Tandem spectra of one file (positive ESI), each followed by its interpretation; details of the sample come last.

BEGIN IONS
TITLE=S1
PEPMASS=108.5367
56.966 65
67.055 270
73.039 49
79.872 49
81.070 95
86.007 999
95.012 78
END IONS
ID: No confident match or formula. Observed at 401 s.

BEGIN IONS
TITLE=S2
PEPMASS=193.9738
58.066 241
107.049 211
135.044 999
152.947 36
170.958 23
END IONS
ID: Unknown. Observed at 410 s.

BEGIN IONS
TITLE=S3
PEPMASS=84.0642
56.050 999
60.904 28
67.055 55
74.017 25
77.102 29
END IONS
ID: Unknown. Observed at 402 s.

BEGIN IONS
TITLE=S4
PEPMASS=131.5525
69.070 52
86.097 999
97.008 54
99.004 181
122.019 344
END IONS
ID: Not annotated. Observed at 416 s.

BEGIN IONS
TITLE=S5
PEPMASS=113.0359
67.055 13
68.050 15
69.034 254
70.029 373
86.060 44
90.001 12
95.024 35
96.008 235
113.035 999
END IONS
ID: [M+H]+ of C4H4N2O2; best candidate, uncertain: Uracil, O=c1cc[nH]c(=O)[nH]1. Estimated probability 0.52. Observed at 400 s.
Possible structures for C4H4N2O2 [M+H]+ (probability): Uracil, O=c1cc[nH]c(=O)[nH]1, p=52%; other, p=48%
Annotated peaks: 70.029 = C3H4NO+ loss of HNCO; 95.024 = C4H3N2O+ loss of H2O; 96.008 = C4H2NO2+ loss of NH3; 113.035 = C4H5N2O2+ (precursor)

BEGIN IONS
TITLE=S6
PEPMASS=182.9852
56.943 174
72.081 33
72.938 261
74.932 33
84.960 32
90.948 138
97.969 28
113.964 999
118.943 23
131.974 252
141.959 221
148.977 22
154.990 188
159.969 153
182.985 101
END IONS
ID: Likely inorganic or metal-containing ion. Estimated probability 0.80. Observed at 409 s.

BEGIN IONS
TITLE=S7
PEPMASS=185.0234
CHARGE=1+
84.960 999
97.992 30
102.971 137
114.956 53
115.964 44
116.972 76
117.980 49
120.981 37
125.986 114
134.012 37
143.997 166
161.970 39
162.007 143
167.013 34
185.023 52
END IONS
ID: Probably not a sample metabolite as such: calcium adduct ion, CaC5H9N2O3+. Estimated probability 0.93. Observed at 407 s.

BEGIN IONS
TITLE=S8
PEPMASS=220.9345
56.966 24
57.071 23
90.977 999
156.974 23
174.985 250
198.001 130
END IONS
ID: Likely inorganic or metal-containing ion. A better scan would help confirm this. Estimated probability 0.78. Observed at 401 s.

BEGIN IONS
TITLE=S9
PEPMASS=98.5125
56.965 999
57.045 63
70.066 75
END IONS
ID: Not annotated. Observed at 418 s.

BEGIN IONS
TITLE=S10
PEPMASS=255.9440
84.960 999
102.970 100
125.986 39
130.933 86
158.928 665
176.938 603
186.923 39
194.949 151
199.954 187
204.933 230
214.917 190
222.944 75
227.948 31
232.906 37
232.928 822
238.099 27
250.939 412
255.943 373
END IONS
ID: Likely inorganic or metal-containing ion. Estimated probability 0.80. Observed at 419 s.

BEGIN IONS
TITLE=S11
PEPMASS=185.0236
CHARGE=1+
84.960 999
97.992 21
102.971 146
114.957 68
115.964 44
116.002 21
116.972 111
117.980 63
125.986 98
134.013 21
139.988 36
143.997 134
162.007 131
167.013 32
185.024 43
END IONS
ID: Probably not a sample metabolite as such: calcium adduct ion, CaC5H9N2O3+. Estimated probability 0.93. Observed at 418 s.

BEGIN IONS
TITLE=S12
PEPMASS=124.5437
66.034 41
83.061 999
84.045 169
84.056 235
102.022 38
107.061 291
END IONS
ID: No confident match or formula. Observed at 406 s.

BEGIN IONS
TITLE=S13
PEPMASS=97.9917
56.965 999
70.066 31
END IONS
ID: Likely inorganic or metal-containing ion. A better scan would help confirm this. Estimated probability 0.78. Observed at 405 s.

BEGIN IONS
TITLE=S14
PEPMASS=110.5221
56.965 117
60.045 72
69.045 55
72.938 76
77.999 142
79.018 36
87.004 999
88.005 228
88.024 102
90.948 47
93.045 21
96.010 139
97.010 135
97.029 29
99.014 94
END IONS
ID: Unassigned. Observed at 411 s.

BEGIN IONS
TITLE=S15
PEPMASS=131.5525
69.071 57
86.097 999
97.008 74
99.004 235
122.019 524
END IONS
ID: Unknown. Observed at 405 s.

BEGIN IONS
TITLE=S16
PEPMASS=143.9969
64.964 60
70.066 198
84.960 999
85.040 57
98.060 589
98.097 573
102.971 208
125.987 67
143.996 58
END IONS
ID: Unassigned. Observed at 407 s.

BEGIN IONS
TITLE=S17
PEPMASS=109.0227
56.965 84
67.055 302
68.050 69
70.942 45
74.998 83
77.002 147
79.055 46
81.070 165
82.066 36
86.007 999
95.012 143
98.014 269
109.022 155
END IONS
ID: Not annotated. Observed at 416 s.

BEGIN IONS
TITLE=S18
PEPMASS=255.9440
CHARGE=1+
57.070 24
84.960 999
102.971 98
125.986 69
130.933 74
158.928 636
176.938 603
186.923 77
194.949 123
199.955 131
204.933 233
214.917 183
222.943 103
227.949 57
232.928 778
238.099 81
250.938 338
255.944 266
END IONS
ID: Likely inorganic or metal-containing ion. Estimated probability 0.80. Observed at 408 s.

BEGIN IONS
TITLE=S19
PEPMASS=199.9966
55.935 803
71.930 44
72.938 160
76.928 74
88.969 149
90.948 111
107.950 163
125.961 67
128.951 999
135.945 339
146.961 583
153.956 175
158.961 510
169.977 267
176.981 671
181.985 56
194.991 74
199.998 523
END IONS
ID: Likely inorganic or metal-containing ion. Estimated probability 0.80. Observed at 402 s.

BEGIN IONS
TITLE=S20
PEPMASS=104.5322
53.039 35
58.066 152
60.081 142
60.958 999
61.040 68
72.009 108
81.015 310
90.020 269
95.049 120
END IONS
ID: Unassigned. Observed at 400 s.

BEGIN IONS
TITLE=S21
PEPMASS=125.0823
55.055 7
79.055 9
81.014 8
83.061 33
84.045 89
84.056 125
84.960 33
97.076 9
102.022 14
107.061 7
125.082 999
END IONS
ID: Fragments with one fitting formula: 97.076 C5H9N2+, 84.056 C3H6N3+, 84.045 C4H6NO+, 83.061 C4H7N2+, 79.055 C6H7+, 55.055 C4H7+. Often a marker: 84.045 (glutamate or glutamine fragment); isomers are possible. Observed at 401 s.

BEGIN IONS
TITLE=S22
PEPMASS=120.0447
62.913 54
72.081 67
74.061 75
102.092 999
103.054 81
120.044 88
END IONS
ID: No annotation. Observed at 414 s.

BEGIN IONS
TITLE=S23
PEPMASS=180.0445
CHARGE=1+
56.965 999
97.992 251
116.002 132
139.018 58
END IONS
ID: Probably not a sample metabolite as such: calcium adduct ion, CaC6H10N3O+. Estimated probability 0.59. Observed at 410 s.

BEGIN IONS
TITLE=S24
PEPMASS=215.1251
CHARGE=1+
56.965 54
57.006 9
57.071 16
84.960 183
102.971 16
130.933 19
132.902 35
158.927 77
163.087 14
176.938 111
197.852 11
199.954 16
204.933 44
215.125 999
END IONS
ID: Likely inorganic or metal-containing ion. Estimated probability 0.80. Observed at 404 s.

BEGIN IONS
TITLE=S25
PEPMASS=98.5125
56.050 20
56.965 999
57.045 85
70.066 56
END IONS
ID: No annotation. Observed at 408 s.

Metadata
MS platform: Q Exactive Plus
Extract: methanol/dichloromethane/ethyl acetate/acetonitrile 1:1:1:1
State: CA
Setting: city: Ladera Ranch
Method: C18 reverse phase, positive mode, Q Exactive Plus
Material: backyard soil
Project: Universtiy of Oklahoma USA soils 2019
Keywords: soil, citizen science
